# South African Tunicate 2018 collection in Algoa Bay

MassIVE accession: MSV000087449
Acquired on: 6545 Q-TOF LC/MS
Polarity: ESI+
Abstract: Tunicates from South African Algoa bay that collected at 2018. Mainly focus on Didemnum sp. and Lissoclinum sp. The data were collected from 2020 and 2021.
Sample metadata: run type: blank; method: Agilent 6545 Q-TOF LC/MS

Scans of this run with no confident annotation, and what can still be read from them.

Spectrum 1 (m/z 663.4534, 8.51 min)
strong (>30%): 663.455 [C42H64O4P+ (precursor)] 608.392 607.390 [C38H56O4P+ (loss of C4H8)] 552.332 551.329 [C34H48O4P+ (loss of C8H16)] 495.266 [C30H40O4P+ (loss of C12H24)]
medium (5-30%): 648.426 647.423 [C41H60O4P+ (loss of CH4)] 610.396 609.390 576.379 496.275 439.203 [C26H32O4P+] 373.289 [C28H37+] 369.378 347.181 [C27H23+] 343.112 341.017 311.290 309.278 186.078 184.076 184.017 144.077 133.085 117.091 109.100 88.046 85.100 [C6H13+] 73.030 71.086 [C5H11+]
weak (<5%): 619.485 525.335 368.248 327.075 283.261
-> Likely Tris(2,4-di-tert-butylphenyl)phosphate, CC(C)(C)c1ccc(OP(=O)(Oc2ccc(C(C)(C)C)cc2C(C)(C)C)Oc2ccc(C(C)(C)C)cc2C(C)(C)C)c(C(C)(C)C)c1 (C42H63O4P, [M+H]+). Likely class: Organic phosphoric acids and derivatives. Confidence 0.82.
Structure candidates for C42H63O4P [M+H]+, most likely first: Tris(2,4-di-tert-butylphenyl)phosphate, CC(C)(C)c1ccc(OP(=O)(Oc2ccc(C(C)(C)C)cc2C(C)(C)C)Oc2ccc(C(C)(C)C)cc2C(C)(C)C)c(C(C)(C)C)c1 82%; none of these 18%

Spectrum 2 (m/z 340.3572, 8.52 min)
strong (>30%): 74.061 [C3H8NO+] 57.070 [C4H9+]
medium (5-30%): 340.358 [C22H46NO+ (precursor)] 304.165 287.938 212.974 212.127 199.144 190.091 145.100 120.900 106.060 73.045 72.088 60.080 [C3H10N+] 58.066 57.046 56.049 [C3H6N+] 55.054 [C4H7+]
weak (<5%): 171.080 128.982 67.055 [C5H7+]
-> Best ion formula, uncertain: C22H46NO+. Confidence 0.84.

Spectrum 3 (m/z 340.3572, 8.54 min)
strong (>30%): 74.059 [C3H8NO+] 71.086 [C5H11+] 57.070 [C4H9+] 56.050 [C3H6N+] 55.054 [C4H7+]
medium (5-30%): 257.792 212.108 173.067 153.049 146.097 135.835 124.989 93.067 91.054 82.052 73.046 58.065 [C3H8N+]
weak (<5%): 122.096
-> Best ion formula, uncertain: C22H46NO+. Confidence 0.86.
Structure candidates for C22H45NO [M+H]+, most likely first: Docosanamide, CCCCCCCCCCCCCCCCCCCCCC(N)=O 17%; none of these 83%

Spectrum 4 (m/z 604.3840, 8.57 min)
strong (>30%): 263.164 [C16H23O3+ from *CCOC(=O)CCc1cc(C)c(O)c(C(C)(C)C)c1] 207.102 [C12H15O3+]
medium (5-30%): 604.388 [C34H54NO8+ (precursor)] 475.232 [C26H35O8+ (loss of C8H19N)] 264.167 208.104 177.127 [C12H17O+ from *Cc1cc(C)c(O)c(C(C)(C)C)c1] 87.044 [C4H7O2+]
weak (<5%): 476.235 265.171 209.109 163.075 [C10H11O2+] 121.064 [C8H9O+]
-> Likely Cc1cc(CCC(=O)OCCOCCOCCOC(=O)CCc2cc(C)c(O)c(C(C)(C)C)c2)cc(C(C)(C)C)c1O (C34H50O8, [M+NH4]+). Likely class: Benzene and substituted derivatives. Confidence 0.74.
Structure candidates for C34H50O8 [M+NH4]+, most likely first: Cc1cc(CCC(=O)OCCOCCOCCOC(=O)CCc2cc(C)c(O)c(C(C)(C)C)c2)cc(C(C)(C)C)c1O 74%; Cc1cc(O)c(C(C)(C)C)cc1CCC(=O)OCCOCCOCCOC(=O)CCc1cc(C(C)(C)C)c(O)cc1C 5%; none of these 21%

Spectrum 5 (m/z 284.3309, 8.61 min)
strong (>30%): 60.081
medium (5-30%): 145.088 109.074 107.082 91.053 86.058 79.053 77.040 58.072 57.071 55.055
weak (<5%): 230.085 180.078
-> Ion formula C19H42N+; adduct and structure open. This scan alone may not settle the call.

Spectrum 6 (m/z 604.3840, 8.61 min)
strong (>30%): 263.164 [C16H23O3+ from *CCOC(=O)CCc1cc(C)c(O)c(C(C)(C)C)c1] 207.101 [C12H15O3+]
medium (5-30%): 476.232 475.231 [C26H35O8+ (loss of C8H19N)] 264.168 208.105 177.128 [C12H17O+ from *Cc1cc(C)c(O)c(C(C)(C)C)c1] 163.076 [C10H11O2+] 87.044 [C4H7O2+]
weak (<5%): 604.384 [C34H54NO8+ (precursor)] 265.170 209.107 178.131
-> Likely Cc1cc(CCC(=O)OCCOCCOCCOC(=O)CCc2cc(C)c(O)c(C(C)(C)C)c2)cc(C(C)(C)C)c1O (C34H50O8, [M+NH4]+). Likely class: Benzene and substituted derivatives. Confidence 0.73.
Structure candidates for C34H50O8 [M+NH4]+, most likely first: Cc1cc(CCC(=O)OCCOCCOCCOC(=O)CCc2cc(C)c(O)c(C(C)(C)C)c2)cc(C(C)(C)C)c1O 73%; Cc1cc(O)c(C(C)(C)C)cc1CCC(=O)OCCOCCOCCOC(=O)CCc1cc(C(C)(C)C)c(O)cc1C 5%; none of these 22%

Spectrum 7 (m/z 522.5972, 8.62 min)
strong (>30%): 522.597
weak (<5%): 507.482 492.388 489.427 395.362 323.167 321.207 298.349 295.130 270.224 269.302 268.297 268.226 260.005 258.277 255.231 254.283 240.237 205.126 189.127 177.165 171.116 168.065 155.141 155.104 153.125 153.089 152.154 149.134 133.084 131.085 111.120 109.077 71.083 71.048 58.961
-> Best ion formula, uncertain: C36H76N+.

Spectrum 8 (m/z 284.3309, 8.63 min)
strong (>30%): 60.081 [C3H10N+] 58.065 [C3H8N+]
medium (5-30%): 216.944 197.082 159.085 81.056 61.084 60.044 57.048
weak (<5%): 156.066 100.968 51.940
-> Ion formula C19H42N+; adduct and structure open. Likely class: Organonitrogen compounds. This scan alone may not settle the call. Confidence 0.95.
